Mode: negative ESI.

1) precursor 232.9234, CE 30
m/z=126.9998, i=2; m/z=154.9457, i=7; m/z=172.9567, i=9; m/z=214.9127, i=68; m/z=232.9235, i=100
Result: Likely inorganic or metal-containing ion. RT 330 s.

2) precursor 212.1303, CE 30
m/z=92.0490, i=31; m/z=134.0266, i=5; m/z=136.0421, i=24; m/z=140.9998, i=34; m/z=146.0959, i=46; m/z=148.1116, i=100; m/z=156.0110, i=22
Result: Not annotated. The spectrum may be mixed. RT 331 s.

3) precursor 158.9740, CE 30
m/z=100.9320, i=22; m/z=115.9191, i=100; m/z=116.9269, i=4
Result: Likely inorganic or metal-containing ion. RT 332 s.

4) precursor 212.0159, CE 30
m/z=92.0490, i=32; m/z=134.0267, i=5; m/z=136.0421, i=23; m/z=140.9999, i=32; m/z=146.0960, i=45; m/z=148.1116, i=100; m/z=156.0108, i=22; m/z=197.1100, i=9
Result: Not annotated. The spectrum may be mixed. RT 332 s.

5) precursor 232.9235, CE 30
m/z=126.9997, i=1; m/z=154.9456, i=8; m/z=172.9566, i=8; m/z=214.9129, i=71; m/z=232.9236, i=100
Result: Likely inorganic or metal-containing ion. RT 333 s.

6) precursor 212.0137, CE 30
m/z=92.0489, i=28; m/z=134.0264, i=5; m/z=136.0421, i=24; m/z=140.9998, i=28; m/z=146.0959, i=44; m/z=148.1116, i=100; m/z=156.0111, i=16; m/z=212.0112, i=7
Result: Unknown. The spectrum may be mixed. RT 334 s.

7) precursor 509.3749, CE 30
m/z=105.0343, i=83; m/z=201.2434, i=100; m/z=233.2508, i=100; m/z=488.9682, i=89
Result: Ion formula probably C31H54ClO3-. Another ion of the same compound would help confirm this. Much of the strong signal is not assigned to this ion. RT 334 s.

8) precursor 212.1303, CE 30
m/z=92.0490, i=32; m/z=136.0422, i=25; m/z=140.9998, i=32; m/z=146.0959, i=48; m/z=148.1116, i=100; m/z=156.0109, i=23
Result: Unknown. The spectrum may be mixed. RT 334 s.

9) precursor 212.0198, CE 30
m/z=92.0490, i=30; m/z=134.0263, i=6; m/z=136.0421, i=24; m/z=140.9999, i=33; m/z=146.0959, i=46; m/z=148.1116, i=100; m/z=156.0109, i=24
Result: Not annotated. The spectrum may be mixed. RT 334 s.

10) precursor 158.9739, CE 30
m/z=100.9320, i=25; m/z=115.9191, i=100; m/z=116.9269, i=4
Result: Likely inorganic or metal-containing ion. RT 334 s.

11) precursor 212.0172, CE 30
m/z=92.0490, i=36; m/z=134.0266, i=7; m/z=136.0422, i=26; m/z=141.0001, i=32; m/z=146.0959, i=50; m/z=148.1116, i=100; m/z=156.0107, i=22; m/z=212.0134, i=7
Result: No confident match or formula. The spectrum may be mixed. RT 334 s.

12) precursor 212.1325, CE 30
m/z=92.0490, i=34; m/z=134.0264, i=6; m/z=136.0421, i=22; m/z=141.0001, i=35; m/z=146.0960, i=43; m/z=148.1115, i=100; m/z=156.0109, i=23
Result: Unassigned. The spectrum may be mixed. RT 334 s.

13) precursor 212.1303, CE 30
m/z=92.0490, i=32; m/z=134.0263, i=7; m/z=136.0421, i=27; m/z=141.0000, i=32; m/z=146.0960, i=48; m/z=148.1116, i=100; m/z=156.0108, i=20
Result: No annotation. The spectrum may be mixed. RT 335 s.

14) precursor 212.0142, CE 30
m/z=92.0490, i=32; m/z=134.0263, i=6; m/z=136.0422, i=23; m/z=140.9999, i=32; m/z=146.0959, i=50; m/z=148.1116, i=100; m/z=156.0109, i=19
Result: Not annotated. The spectrum may be mixed. RT 335 s.

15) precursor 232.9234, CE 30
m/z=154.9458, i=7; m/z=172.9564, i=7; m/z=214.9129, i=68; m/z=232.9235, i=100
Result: Likely inorganic or metal-containing ion. RT 336 s.

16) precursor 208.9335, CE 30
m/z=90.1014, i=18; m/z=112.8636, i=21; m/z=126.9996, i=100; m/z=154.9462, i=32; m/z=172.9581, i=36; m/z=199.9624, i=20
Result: Likely inorganic or metal-containing ion. This scan alone may not settle the call. RT 336 s.

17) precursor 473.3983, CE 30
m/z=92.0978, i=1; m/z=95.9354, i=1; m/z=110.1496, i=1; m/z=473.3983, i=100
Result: Ion formula probably C31H53O3-. RT 336 s.

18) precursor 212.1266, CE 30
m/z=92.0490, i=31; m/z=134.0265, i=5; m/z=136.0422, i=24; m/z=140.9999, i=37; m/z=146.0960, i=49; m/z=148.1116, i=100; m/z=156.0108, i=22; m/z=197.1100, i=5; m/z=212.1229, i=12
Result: Unknown. The spectrum may be mixed. RT 336 s.

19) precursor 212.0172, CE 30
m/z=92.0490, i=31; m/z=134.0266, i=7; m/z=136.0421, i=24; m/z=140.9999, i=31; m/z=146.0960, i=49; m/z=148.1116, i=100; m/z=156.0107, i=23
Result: No confident match or formula. The spectrum may be mixed. RT 337 s.

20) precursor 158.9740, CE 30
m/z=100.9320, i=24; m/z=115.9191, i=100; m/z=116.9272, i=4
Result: Likely inorganic or metal-containing ion. RT 337 s.

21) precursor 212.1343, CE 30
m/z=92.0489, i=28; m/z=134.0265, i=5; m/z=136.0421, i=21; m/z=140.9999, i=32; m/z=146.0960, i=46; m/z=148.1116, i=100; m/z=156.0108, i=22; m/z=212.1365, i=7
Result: No annotation. The spectrum may be mixed. RT 337 s.

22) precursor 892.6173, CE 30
m/z=86.9387, i=1; m/z=96.9584, i=12, ann=HO4S-; m/z=186.8659, i=1; m/z=202.2538, i=2; m/z=892.6165, i=100, ann=precursor
Result: Likely the lipid SHexCer 41:1;O3 (C47H91NO12S, [M-H]-). RT 337 s.

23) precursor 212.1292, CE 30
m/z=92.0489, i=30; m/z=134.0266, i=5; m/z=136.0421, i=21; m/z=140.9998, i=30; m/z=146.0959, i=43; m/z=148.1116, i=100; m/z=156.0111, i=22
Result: Neutral losses: CH2O2 + H2O to 148.1116. Formula candidates: C11H18NO3-, score 0.62. The first would be C11H19NO3 as [M-H]-. Assuming C11H18NO3-: main product ions: 148.1116 C10H14N-, 146.0959 C10H12N-, 92.0489 C6H6N-. The spectrum may be mixed. RT 338 s.

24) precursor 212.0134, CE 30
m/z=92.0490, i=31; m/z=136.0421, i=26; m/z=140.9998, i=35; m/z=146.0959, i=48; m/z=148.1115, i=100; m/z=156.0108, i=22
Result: Unknown. The spectrum may be mixed. RT 338 s.

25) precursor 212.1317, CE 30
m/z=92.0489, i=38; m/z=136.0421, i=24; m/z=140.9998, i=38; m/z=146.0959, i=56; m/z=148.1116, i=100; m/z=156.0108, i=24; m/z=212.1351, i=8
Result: No annotation. The spectrum may be mixed. RT 339 s.

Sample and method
Organism: Homo sapiens
Acquired on: Thermo Q Exactive Plus Orbitrap
Preparation in this study: 20 uL jejunum supernatant, biphasic liquid-liquid extraction; HILIC and CSH LC-MS/MS in positive and negative modes on Q Exactive Plus; MS-DIAL processing.
Sample: material: jejunum lumen supernatant; time: time point 13; method: CSH, negative mode; factor: Time point 13
Project: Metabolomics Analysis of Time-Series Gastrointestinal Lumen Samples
